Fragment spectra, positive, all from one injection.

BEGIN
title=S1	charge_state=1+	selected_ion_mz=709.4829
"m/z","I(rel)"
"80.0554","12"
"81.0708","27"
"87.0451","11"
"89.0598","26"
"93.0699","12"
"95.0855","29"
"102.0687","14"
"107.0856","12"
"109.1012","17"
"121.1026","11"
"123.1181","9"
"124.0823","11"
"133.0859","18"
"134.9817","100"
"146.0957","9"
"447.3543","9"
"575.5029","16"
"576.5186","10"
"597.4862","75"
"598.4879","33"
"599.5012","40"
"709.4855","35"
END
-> [M+Na]+ of C38H71O8P; a weak lead is CCCCCC=CCC=CCCCCCCCCCC(=O)OC(COC(=O)CCCCCCCCCCCCC)COP(=O)(O)OC or something close to it. Confidence 0.52. Elutes at 308 s.
Peaks:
709.4855 C38H71NaO8P+ (precursor)
599.5012 C37H68NaO4+
134.9817 CH5NaO4P+
109.1012 C8H13+
107.0856 C8H11+
95.0855 C7H11+
93.0699 C7H9+
87.0451 C4H7O2+
81.0708 C6H9+
Candidates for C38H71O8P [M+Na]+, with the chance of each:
CCCCCC=CCC=CCCCCCCCC(=O)OC(COC(=O)CCCCCCCCCCCCCCC)COP(=O)(O)OC (21%)
CCCC=CCC=CCCCCCCCC(=O)OC(COC(=O)CCCCCCCCCCCCCCCCC)COP(=O)(O)OC (4%)
CCCCCC=CCC=CCCCCCCCCCC(=O)OC(COC(=O)CCCCCCCCCCCCC)COP(=O)(O)OC (3%)
CCCCCCC=CCC=CCCCCCCCC(=O)OC(COC(=O)CCCCCCCCCCCCCC)COP(=O)(O)OC (3%)
not listed (69%)

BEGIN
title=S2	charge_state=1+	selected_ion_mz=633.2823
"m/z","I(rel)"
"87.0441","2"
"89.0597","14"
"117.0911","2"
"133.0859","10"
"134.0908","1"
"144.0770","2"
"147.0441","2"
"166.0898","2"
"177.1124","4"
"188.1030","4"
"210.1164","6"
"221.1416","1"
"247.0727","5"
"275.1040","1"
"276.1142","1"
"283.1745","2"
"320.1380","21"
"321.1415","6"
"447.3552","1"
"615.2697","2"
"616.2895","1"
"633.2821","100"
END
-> C38H42NaO7+; most likely C38H42O7 as [M+Na]+. No structure assigned. Another ion of the same compound would help confirm this. Confidence 0.87. Elutes at 305 s.
Peaks:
633.2821 C38H42NaO7+ (precursor)
615.2697 C38H40NaO6+
320.1380 C19H21NaO3+•
283.1745 C12H27O7+
275.1040 C17H16NaO2+
247.0727 C15H12NaO2+
147.0441 C9H7O2+
117.0911 C6H13O2+
87.0441 C4H7O2+

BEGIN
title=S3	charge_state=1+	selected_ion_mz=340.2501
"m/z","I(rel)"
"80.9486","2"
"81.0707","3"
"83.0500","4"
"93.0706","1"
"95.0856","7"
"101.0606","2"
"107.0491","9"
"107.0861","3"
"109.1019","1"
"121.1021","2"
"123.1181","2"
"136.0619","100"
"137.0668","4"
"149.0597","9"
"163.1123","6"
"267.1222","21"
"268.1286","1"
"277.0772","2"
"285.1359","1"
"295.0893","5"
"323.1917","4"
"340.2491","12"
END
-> Small ions: 163.1123 C11H15O+, 95.0856 C7H11+. Elutes at 277 s.

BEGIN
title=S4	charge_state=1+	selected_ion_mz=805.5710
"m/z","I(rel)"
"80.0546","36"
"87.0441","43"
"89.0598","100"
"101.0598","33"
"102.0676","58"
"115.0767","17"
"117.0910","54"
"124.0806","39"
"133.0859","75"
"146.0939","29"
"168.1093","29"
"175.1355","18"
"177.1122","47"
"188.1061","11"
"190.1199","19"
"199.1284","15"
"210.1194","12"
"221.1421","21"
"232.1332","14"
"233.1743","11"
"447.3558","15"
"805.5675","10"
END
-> Small ions: 89.0598 C4H9O2+, 87.0441 C4H7O2+. Commonly read as 89.0598 (polyethylene glycol unit), though other structures fit. Elutes at 399 s.

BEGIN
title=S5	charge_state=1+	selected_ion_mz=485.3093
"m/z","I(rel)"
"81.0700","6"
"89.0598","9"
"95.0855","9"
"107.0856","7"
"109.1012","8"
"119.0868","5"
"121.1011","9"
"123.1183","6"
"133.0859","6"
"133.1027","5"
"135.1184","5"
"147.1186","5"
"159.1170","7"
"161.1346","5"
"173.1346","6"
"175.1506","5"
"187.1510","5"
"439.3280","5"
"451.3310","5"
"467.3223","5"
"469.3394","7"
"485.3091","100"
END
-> Small ions: 159.1170 C12H15+, 121.1011 C9H13+, 109.1012 C8H13+, 107.0856 C8H11+, 95.0855 C7H11+, 89.0598 C4H9O2+, 81.0700 C6H9+. Commonly read as 89.0598 (polyethylene glycol unit), though other structures fit. Elutes at 297 s.

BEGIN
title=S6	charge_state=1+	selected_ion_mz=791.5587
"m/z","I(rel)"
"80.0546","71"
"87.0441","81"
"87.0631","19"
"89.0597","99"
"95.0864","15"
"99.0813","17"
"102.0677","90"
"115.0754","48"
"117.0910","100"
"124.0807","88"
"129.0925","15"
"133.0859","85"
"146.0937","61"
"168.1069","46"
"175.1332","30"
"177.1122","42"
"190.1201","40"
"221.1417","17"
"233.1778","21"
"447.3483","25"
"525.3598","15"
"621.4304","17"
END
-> Small ions: 99.0813 C6H11O+, 95.0864 C7H11+, 89.0597 C4H9O2+, 87.0441 C4H7O2+. Commonly read as 89.0597 (polyethylene glycol unit), though other structures fit. Elutes at 390 s.

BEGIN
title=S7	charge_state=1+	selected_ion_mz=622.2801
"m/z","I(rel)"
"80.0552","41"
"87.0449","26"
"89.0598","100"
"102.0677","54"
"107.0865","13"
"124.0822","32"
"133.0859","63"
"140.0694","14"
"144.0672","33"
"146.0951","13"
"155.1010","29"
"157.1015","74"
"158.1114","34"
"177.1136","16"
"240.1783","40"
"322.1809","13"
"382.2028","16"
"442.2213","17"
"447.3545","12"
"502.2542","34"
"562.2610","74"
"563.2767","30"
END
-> Neutral losses: C2H4O2 to 562.2610. Small ions: 157.1015 C12H13+, 107.0865 C8H11+, 89.0598 C4H9O2+, 87.0449 C4H7O2+. Commonly read as 89.0598 (polyethylene glycol unit), though other structures fit. Elutes at 292 s.

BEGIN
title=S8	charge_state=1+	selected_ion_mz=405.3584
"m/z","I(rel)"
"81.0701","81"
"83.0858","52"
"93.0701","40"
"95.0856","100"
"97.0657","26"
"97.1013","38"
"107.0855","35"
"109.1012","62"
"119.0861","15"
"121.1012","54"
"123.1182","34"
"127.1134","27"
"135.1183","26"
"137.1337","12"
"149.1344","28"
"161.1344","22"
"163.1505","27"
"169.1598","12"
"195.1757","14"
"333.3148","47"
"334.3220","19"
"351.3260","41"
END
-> Formula candidates: C23H49O5+, score 0.26. Neutral losses: 3 H2O to 351.3260. Small ions: 169.1598 C11H21O+, 121.1012 C9H13+, 119.0861 C9H11+, 109.1012 C8H13+, 107.0855 C8H11+, 97.1013 C7H13+, 97.0657 C6H9O+, 95.0856 C7H11+, 93.0701 C7H9+, 83.0858 C6H11+, 81.0701 C6H9+. Elutes at 274 s.

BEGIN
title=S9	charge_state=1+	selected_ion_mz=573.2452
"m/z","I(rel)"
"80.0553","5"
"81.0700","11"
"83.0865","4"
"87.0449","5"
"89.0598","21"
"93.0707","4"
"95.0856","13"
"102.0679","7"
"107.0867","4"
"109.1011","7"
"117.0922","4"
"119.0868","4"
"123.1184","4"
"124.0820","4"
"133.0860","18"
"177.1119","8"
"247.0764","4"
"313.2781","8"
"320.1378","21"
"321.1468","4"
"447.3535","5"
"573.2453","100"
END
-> Small ions: 109.1011 C8H13+, 107.0867 C8H11+, 95.0856 C7H11+, 93.0707 C7H9+, 89.0598 C4H9O2+, 87.0449 C4H7O2+, 83.0865 C6H11+, 81.0700 C6H9+. Commonly read as 89.0598 (polyethylene glycol unit), though other structures fit. Elutes at 299 s.

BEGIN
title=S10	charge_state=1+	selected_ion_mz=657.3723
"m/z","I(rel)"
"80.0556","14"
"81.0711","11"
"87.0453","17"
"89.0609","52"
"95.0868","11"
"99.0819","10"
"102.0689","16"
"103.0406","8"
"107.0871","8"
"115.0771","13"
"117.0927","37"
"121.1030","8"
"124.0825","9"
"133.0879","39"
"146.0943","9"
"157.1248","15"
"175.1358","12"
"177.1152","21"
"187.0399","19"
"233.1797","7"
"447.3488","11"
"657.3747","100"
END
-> Tentative composition C39H54NaO7+. Another ion of the same compound would help confirm this. Elutes at 315 s.

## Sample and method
Organism or sample type: Zea mays with Bacillus subtilis
Acquired on: Q-Exactive
Preparation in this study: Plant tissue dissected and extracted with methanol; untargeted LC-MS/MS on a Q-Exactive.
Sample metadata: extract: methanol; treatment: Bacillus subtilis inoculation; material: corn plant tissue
Data set: Corn-Bacillus Interaction V
